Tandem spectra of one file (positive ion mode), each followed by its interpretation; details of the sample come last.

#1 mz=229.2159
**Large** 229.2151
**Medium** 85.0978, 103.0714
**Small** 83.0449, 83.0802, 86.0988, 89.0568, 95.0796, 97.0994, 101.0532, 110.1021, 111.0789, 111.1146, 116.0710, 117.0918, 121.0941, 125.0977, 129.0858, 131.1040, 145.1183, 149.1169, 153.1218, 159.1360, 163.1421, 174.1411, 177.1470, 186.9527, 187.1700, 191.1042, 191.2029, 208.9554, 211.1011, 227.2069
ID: Ion C14H29O2+, likely [M+H]+ of C14H28O2; structure open. Eluted at 5.1 min.

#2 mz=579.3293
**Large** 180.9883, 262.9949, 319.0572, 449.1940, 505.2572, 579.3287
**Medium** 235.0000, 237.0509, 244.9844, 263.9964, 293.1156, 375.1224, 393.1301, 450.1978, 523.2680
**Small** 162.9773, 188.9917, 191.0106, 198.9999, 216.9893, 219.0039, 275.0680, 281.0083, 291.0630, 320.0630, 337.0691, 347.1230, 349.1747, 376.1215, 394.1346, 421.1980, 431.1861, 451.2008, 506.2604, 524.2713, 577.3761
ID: Ion formula probably C28H52O10P+. Eluted at 5.3 min.
Fragment ions: 162.9773 = C4H4O5P+; 180.9883 = C4H6O6P+; 216.9893 = C7H6O6P+; 219.0039 = C7H8O6P+; 237.0509 = C8H14O6P+; 244.9844 = C8H6O7P+; 349.1747 = C16H30O6P+; 393.1301 = C16H26O9P+; 449.1940 = C20H34O9P+; 505.2572 = C24H42O9P+; 523.2680 = C24H44O10P+; 579.3287 = C28H52O10P+ precursor

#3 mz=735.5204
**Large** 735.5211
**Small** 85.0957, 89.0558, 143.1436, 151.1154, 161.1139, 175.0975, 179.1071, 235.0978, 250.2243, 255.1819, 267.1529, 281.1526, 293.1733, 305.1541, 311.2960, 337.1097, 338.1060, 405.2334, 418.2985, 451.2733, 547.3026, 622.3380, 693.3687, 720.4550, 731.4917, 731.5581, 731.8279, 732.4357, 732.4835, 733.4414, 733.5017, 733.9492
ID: Ion formula probably C37H76NaO12+. Another ion of the same compound would help confirm this. Eluted at 5.1 min.

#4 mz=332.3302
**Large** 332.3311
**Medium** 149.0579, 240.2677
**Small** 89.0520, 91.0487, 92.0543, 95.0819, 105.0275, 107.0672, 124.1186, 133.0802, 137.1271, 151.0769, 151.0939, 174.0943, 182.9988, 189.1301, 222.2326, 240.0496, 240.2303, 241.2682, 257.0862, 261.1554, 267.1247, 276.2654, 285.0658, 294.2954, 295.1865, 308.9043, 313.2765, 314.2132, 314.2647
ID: Tentatively Benzyl-dimethyl-tetradecylammonium, CCCCCCCCCCCCCC[N+](C)(C)Cc1ccccc1 or a related isomer (C23H42N, [M]+). Eluted at 5.1 min.

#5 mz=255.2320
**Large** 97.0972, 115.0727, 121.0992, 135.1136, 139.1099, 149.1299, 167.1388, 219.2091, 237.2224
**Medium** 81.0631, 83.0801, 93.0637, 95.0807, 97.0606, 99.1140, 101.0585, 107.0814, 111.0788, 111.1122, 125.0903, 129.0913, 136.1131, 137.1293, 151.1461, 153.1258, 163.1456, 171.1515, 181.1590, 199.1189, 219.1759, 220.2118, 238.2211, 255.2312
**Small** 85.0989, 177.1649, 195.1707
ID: Ion formula C16H31O2+; adduct and structure open. Some main peaks are unassigned, so the spectrum may be mixed. Eluted at 5.2 min.

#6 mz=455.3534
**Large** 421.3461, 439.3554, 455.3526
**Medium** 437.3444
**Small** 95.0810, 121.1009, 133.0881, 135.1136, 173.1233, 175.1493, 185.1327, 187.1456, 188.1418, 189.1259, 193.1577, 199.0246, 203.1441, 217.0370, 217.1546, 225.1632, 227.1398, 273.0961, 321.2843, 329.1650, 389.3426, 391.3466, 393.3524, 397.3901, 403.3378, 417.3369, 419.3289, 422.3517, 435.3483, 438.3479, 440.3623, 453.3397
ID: Ion formula C30H47O3+; adduct and structure open. A better scan would help confirm this. Eluted at 5.3 min.

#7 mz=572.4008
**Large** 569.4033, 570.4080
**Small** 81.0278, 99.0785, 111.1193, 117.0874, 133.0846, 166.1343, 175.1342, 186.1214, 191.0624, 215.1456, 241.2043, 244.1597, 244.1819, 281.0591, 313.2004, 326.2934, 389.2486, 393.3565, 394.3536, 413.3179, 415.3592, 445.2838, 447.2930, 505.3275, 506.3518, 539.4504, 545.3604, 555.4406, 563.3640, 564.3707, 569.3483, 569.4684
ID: Ion formula probably C27H58NO11+. This spectrum alone may not be enough to confirm it. Some main peaks are unassigned, so the spectrum may be mixed. Eluted at 5.3 min.

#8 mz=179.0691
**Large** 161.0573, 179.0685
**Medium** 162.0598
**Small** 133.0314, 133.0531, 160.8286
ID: Tentatively 4-Methoxycinnamic acid, COc1ccc(C=CC(=O)O)cc1 or a related isomer (C10H10O3, [M+H]+). Likely class: Cinnamic acids and derivatives. Eluted at 5.2 min.
Fragment ions: 161.0573 = C10H9O2+; 179.0685 = C10H11O3+ precursor
Chance of each structure for C10H10O3 [M+H]+: 4-Methoxycinnamic acid, COc1ccc(C=CC(=O)O)cc1 (35%); not listed (65%)

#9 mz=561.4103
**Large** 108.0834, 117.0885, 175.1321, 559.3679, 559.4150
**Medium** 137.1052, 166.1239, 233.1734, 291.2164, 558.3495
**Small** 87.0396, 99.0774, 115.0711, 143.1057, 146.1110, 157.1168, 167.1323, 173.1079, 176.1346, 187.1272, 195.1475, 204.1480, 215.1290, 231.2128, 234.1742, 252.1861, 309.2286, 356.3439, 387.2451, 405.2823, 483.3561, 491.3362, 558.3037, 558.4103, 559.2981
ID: Ion formula probably C34H57O6+. A better scan would help confirm this. Some main peaks are unassigned, so the spectrum may be mixed. Eluted at 5.3 min.

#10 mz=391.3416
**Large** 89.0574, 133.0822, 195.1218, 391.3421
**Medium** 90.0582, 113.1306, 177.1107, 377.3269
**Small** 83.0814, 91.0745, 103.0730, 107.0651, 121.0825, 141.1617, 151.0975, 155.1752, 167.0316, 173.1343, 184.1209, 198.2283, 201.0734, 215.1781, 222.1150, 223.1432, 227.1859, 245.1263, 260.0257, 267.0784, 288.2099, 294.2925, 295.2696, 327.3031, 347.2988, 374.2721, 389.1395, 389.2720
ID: Ion formula probably C22H47O5+. Eluted at 5.3 min.
Fragment ions: 91.0745 = C4H11O2+; 113.1306 = C8H17+; 141.1617 = C10H21+; 151.0975 = C6H15O4+; 195.1218 = C8H19O5+; 215.1781 = C16H23+; 377.3269 = C21H45O5+; 391.3421 = C22H47O5+ precursor
Chance of each structure for C22H46O5 [M+H]+: 2-[2-[2-(2-tetradecoxyethoxy)ethoxy]ethoxy]ethanol, CCCCCCCCCCCCCCOCCOCCOCCOCCO (38%); 2-[2-[2-(2-tetradecan-6-yloxyethoxy)ethoxy]ethoxy]ethanol, CCCCCCCCC(CCCCC)OCCOCCOCCOCCO (4%); not listed (58%)

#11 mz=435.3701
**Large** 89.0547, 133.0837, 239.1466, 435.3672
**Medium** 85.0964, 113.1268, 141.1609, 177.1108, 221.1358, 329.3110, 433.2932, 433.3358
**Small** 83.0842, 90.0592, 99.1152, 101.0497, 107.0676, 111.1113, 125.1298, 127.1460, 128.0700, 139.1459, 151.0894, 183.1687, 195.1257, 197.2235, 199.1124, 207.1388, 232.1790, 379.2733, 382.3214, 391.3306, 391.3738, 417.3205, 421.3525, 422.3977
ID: Ion C24H51O6+, likely [M+H]+ of C24H50O6; structure open. A better scan would help confirm this. Eluted at 5.1 min.
Fragment ions: 83.0842 = C6H11+; 99.1152 = C7H15+; 127.1460 = C9H19+; 139.1459 = C10H19+; 197.2235 = C14H29+; 207.1388 = C13H19O2+; 239.1466 = C10H23O6+; 421.3525 = C23H49O6+; 435.3672 = C24H51O6+ precursor
Chance of each structure for C24H50O6 [M+H]+: CCCCCCCCCCCCCCOCCOCCOCCOCCOCCO (40%); CCCCCCCCOCCOCCOCCOCCOCCOCCCCCC (3%); CCCCCCCCCCOCCOCCOCCOCCOCCOCCCC (3%); not listed (54%)

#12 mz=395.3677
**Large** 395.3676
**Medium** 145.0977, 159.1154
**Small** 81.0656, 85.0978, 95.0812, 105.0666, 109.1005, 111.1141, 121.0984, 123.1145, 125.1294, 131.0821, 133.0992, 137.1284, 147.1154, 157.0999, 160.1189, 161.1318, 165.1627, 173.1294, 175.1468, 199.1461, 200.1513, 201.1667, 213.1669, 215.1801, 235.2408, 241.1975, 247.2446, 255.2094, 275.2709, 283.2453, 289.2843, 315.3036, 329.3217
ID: Ion formula probably C29H47+. Eluted at 5.2 min.

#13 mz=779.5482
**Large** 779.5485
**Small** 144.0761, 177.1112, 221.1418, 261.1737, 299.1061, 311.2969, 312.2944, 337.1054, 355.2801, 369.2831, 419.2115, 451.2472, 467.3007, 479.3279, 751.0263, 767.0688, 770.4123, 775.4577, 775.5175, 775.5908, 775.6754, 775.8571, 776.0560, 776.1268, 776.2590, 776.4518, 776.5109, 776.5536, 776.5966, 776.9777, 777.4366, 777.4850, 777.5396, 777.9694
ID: Ion formula probably C46H76NaO8+. A better scan would help confirm this. Eluted at 5.1 min.

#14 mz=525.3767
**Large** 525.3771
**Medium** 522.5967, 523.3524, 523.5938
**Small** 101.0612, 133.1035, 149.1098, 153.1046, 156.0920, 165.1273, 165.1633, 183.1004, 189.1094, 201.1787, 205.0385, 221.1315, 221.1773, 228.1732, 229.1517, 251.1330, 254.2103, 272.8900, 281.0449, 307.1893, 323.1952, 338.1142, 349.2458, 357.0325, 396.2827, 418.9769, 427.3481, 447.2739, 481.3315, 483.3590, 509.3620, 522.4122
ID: Ion formula probably C28H54NaO7+. A better scan would help confirm this. Eluted at 5.4 min.

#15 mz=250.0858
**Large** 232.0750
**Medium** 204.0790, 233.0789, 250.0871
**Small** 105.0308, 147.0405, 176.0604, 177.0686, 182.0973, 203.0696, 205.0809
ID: [M+H]+ of C16H11NO2; best candidate, uncertain: 2-Cyano-3,3-diphenylacrylic acid, N#CC(C(=O)O)=C(c1ccccc1)c1ccccc1. Eluted at 5.2 min.
Fragment ions: 204.0790 = C15H10N+; 232.0750 = C16H10NO+; 250.0871 = C16H12NO2+ precursor
Chance of each structure for C16H11NO2 [M+H]+: 2-Cyano-3,3-diphenylacrylic acid, N#CC(C(=O)O)=C(c1ccccc1)c1ccccc1 (66%); not listed (34%)

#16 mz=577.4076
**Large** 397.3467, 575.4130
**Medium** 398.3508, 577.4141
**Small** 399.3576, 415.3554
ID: Ion formula probably C34H57O7+. A better scan would help confirm this. Some main peaks are unassigned, so the spectrum may be mixed. Eluted at 5.1 min.

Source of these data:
Organism: Homo sapiens
Instrument: maXis
Sample metadata: clinical group: healthy; material: skin
Title: DrugMetabolism
Keywords: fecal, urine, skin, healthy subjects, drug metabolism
